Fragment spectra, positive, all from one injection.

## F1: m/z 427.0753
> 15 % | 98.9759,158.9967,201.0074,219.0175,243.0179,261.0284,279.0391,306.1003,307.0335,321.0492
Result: Unknown. RT = 0.4 min

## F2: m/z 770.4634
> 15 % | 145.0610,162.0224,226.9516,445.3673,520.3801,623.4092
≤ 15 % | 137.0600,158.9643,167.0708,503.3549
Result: By mass alone: 145.0610 C5H9N2O3+. RT = 9.7 min

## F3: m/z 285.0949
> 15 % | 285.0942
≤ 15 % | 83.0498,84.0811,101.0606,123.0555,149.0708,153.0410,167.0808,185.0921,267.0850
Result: Tentative formulas, best first: C9H13N6O5+ (score 0.70, explains 94%). If right, neutral C9H12N6O5, [M+H]+. If C9H13N6O5+: peaks explained: 267.0850 C9H11N6O4+, 153.0410 C5H5N4O2+, 123.0555 C6H7N2O+, 101.0606 C5H9O2+, 84.0811 C5H10N+, 83.0498 C5H7O+. Precursor loses H2O to 267.0850. RT = 0.6 min

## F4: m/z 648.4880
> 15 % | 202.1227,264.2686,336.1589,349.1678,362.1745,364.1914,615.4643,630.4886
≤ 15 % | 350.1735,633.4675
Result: Not annotated. RT = 11.6 min

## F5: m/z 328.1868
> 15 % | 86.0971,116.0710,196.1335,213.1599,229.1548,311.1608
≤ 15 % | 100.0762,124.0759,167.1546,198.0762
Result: Ion formula probably C15H26N3O5+. This spectrum alone may not be enough to confirm it. Estimated probability 0.59. RT = 3.7 min.
Peak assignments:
311.1608: C15H23N2O5+ (NH3 lost)
229.1548: C11H21N2O3+ (C4H5NO2 lost)
213.1599: C11H21N2O2+
198.0762: C9H12NO4+
196.1335: C11H18NO2+
167.1546: C10H19N2+
124.0759: C7H10NO+
116.0710: C5H10NO2+
100.0762: C5H10NO+
86.0971: C5H12N+

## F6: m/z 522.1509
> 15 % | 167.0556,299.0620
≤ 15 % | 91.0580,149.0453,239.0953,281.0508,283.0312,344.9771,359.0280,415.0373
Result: Reads as siloxane background ion. Estimated probability 0.95. RT = 11.7 min

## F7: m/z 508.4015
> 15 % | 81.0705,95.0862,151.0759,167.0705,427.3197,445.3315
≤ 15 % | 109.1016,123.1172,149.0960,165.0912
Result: By mass alone: 123.1172 C9H15+, 109.1016 C8H13+, 95.0862 C7H11+, 81.0705 C6H9+. RT = 10.1 min

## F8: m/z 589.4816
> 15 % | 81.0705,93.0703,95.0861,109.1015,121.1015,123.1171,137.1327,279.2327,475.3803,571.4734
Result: Ion formula probably C37H65O5+. This scan alone may not settle the call. Estimated probability 0.53. RT = 11.2 min.
Peak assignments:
571.4734: C37H63O4+ (H2O lost)
475.3803: C30H51O4+
279.2327: C18H31O2+
137.1327: C10H17+
123.1171: C9H15+
121.1015: C9H13+
109.1015: C8H13+
95.0861: C7H11+
93.0703: C7H9+
81.0705: C6H9+

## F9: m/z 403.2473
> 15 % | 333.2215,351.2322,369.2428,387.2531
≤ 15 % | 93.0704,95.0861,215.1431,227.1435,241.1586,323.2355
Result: The ion is C24H35O5+. RT = 6.6 min

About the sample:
Organism: Mus musculus
Instrument: Q Exactive
Preparation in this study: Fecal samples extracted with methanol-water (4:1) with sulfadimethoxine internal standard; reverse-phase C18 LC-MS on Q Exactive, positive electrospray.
Health: healthy
Time: day 75
Extract: methanol-water (4:1)
Treatment: normal chow diet (control)
Method: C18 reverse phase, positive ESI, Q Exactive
Material: feces
Title: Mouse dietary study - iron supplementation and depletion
Keywords: Dietary study, iron, metals
Repository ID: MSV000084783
